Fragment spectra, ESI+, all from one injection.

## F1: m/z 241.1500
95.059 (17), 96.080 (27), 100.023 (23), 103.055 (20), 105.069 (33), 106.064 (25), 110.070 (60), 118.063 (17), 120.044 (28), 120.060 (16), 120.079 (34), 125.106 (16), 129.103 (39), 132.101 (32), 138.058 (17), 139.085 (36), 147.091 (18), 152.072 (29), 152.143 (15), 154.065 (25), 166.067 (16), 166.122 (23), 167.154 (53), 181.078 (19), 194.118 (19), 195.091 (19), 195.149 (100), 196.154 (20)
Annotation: No confident formula. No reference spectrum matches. RT = 246 s

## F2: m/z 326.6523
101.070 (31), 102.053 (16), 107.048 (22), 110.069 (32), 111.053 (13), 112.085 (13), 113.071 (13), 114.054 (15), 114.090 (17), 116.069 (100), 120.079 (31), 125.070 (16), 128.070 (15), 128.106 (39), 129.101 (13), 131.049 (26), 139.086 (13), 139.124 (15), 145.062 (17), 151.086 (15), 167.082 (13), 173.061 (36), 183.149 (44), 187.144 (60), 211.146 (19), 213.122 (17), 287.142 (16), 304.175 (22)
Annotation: Fragments with one fitting formula: 116.069 C5H10NO2+, 113.071 C5H9N2O+, 102.053 C4H8NO2+, 101.070 C4H9N2O+. No confident formula. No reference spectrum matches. RT = 252 s

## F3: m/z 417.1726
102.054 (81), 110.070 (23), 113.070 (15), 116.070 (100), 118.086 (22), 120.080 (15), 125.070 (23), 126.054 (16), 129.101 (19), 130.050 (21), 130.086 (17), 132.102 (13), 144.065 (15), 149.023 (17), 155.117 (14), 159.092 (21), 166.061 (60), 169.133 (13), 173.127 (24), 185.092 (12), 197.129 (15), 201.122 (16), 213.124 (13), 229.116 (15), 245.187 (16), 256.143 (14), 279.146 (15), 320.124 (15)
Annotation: Tentative composition C20H25N4O6+. Confidence 0.56. RT = 240 s.
Assigned peaks: 320.124 C15H18N3O5+ (C5H7NO lost); 256.143 C15H18N3O+ (C5H7NO5 lost); 245.187 C17H25O+ (C3N4O5 lost); 229.116 C10H17N2O4+ (C10H8N2O2 lost); 201.122 C9H17N2O3+; 197.129 C10H17N2O2+; 185.092 C8H13N2O3+; 173.127 C8H17N2O2+; 169.133 C9H17N2O+; 159.092 C10H11N2+; 155.117 C8H15N2O+; 149.023 C8H5O3+; 144.065 C6H10NO3+; 132.102 C6H14NO2+; 130.086 C6H12NO2+; 130.050 C5H8NO3+; 126.054 C6H8NO2+; 125.070 C6H9N2O+; 120.080 C8H10N+; 118.086 C5H12NO2+; 116.070 C5H10NO2+; 113.070 C5H9N2O+; 110.070 C5H8N3+; 102.054 C4H8NO2+

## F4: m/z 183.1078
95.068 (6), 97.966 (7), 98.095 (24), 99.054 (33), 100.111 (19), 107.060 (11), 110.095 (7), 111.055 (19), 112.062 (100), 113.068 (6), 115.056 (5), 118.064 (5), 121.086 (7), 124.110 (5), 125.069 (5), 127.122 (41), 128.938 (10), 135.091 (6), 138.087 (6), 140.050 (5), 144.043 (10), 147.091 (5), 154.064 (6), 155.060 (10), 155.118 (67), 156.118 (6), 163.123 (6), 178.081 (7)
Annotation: Fragments with one fitting formula: 127.122 C7H15N2+, 100.111 C6H14N+, 98.095 C6H12N+. No confident formula. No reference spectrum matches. RT = 241 s

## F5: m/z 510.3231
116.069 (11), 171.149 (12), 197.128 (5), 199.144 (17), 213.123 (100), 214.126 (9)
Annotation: [M+H]+ of C25H43N5O6; probably CC(C)C(N)C(=O)NC(C(=O)NC(C(=O)N1CCCC1C(=O)N1CCCC1C(=O)O)C(C)C)C(C)C or a near isomer. Confidence 0.78. RT = 243 s.
Candidates for C25H43N5O6 [M+H]+, with the chance of each: CC(C)C(N)C(=O)NC(C(=O)NC(C(=O)N1CCCC1C(=O)N1CCCC1C(=O)O)C(C)C)C(C)C 78%; something else 22%
Assigned peaks: 213.123 C10H17N2O3+; 199.144 C10H19N2O2+; 197.128 C10H17N2O2+; 171.149 C9H19N2O+; 116.069 C5H10NO2+

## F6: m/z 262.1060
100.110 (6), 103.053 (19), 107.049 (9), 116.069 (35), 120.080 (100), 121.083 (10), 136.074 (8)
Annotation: Fragments with one fitting formula: 116.069 C5H10NO2+, 100.110 C6H14N+. No confident formula. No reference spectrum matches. RT = 230 s

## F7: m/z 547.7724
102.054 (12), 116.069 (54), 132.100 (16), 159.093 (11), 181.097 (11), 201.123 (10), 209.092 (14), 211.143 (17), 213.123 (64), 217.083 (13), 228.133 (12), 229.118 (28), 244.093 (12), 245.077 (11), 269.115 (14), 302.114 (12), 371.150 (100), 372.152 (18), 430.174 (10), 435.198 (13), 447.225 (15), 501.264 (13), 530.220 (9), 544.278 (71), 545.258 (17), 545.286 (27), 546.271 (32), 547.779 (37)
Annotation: Fragments with one fitting formula: 116.069 C5H10NO2+, 102.054 C4H8NO2+. No confident formula. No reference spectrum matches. RT = 247 s

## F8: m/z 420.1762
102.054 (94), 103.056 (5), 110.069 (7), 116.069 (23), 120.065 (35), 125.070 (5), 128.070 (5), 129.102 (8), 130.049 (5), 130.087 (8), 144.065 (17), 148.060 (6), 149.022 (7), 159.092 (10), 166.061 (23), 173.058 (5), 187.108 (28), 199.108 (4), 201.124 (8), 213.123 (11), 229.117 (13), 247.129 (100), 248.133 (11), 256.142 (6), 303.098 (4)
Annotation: Fragments with one fitting formula: 116.069 C5H10NO2+, 102.054 C4H8NO2+. Formula candidates: C17H30N3O7S+ (score 0.08, explains 100%). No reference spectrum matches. RT = 228 s

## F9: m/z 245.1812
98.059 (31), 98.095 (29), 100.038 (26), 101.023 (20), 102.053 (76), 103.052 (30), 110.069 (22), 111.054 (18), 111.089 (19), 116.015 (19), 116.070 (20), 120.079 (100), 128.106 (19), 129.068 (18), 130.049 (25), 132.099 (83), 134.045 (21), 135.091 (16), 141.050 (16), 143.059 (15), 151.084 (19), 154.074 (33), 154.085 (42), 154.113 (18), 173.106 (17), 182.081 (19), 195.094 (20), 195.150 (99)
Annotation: No confident formula. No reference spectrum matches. RT = 244 s

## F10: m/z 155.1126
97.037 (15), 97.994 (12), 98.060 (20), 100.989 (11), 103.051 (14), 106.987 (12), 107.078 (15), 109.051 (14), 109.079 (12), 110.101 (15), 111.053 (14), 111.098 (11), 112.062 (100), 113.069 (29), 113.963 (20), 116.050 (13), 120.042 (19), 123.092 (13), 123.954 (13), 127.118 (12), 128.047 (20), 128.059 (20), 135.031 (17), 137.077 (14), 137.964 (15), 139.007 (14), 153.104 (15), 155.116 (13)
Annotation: Mass differences fit CO to 127.118. No confident formula. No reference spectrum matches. RT = 239 s

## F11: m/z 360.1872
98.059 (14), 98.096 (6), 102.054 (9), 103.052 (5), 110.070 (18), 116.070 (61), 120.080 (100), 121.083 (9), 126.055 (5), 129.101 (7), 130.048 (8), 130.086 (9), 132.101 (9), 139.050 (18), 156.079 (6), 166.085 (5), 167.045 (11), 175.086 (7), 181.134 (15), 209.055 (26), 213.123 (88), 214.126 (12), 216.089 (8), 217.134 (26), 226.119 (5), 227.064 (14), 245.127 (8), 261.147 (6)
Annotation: [M+H]+ of C19H25N3O4; probably Phe-Pro-Pro, NC(Cc1ccccc1)C(=O)N1CCCC1C(=O)N1CCCC1C(=O)O or a near isomer. Class: Polypeptides. Confidence 0.72. RT = 225 s.
Candidates for C19H25N3O4 [M+H]+, with the chance of each: Phe-Pro-Pro, NC(Cc1ccccc1)C(=O)N1CCCC1C(=O)N1CCCC1C(=O)O 72%; something else 28%
Assigned peaks: 261.147 C16H21O3+ (C3H5N3O lost); 245.127 C14H17N2O2+ (C5H9NO2 lost); 226.119 C10H16N3O3+ (C9H10O lost); 217.134 C13H17N2O+ (C6H9NO3 lost); 213.123 C10H17N2O3+ (C9H9NO lost); 209.055 C9H9N2O4+ (C10H17N lost); 181.134 C10H17N2O+ (C9H9NO3 lost); 175.086 C10H11N2O+ (C9H15NO3 lost); 167.045 C7H7N2O3+ (C12H19NO lost); 166.085 C9H12NO2+ (C10H14N2O2 lost); 156.079 C11H10N+; 139.050 C6H7N2O2+; 132.101 C6H14NO2+; 130.086 C6H12NO2+; 130.048 C5H8NO3+; 126.055 C6H8NO2+; 120.080 C8H10N+; 116.070 C5H10NO2+; 110.070 C5H8N3+; 103.052 C8H7+; 102.054 C4H8NO2+; 98.096 C6H12N+; 98.059 C5H8NO+

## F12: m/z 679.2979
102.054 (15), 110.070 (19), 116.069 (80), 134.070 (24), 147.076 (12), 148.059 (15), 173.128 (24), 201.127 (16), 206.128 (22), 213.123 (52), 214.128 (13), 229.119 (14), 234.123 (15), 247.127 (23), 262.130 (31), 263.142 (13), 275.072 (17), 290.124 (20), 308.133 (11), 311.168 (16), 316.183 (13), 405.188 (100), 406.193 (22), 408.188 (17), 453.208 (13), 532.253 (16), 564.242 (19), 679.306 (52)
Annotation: Tentative composition C29H43N8O11+. Confidence 0.51. RT = 229 s.
Assigned peaks: 679.306 C29H43N8O11+ precursor; 234.123 C12H16N3O2+; 213.123 C10H17N2O3+; 206.128 C11H16N3O+; 201.127 C14H17O+; 173.128 C8H17N2O2+; 148.059 C5H10NO4+; 147.076 C5H11N2O3+; 134.070 C7H8N3+; 116.069 C5H10NO2+; 110.070 C5H8N3+; 102.054 C4H8NO2+

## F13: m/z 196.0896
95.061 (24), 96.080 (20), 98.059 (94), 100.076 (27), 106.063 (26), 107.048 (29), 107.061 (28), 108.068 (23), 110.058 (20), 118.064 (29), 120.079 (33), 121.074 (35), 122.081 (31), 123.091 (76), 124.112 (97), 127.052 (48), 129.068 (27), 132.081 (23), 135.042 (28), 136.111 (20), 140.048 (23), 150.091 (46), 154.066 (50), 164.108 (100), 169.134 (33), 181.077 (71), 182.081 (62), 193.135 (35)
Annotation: Fragments with one fitting formula: 95.061 C5H7N2+. No confident formula. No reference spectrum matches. RT = 236 s

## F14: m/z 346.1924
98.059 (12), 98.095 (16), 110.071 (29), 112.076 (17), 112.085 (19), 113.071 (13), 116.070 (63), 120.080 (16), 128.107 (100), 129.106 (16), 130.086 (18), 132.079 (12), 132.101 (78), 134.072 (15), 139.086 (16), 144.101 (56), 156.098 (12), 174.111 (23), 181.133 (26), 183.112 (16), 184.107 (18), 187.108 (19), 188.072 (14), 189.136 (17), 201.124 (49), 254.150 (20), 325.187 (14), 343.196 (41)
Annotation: Fragments with one fitting formula: 116.070 C5H10NO2+, 113.071 C5H9N2O+, 98.095 C6H12N+. No confident formula. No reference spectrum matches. RT = 241 s

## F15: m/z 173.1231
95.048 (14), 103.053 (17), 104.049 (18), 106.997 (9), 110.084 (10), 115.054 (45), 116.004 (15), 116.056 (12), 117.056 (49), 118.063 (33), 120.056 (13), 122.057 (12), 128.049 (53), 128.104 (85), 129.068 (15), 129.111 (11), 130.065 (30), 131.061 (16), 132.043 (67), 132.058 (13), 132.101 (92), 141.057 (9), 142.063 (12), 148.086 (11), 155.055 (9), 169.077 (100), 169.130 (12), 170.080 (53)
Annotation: No confident formula. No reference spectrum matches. RT = 230 s

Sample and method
Species: Photorhabdus or Xenorhabdus
Acquired on: impact
Preparation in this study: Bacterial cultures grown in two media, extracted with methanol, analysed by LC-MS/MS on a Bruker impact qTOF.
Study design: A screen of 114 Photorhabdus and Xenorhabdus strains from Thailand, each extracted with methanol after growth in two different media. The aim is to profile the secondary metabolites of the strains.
Extract: methanol
Method: Bruker impact qTOF LC-MS/MS
Material: bacterial culture extract
Title: PhotoXeno Thai screen
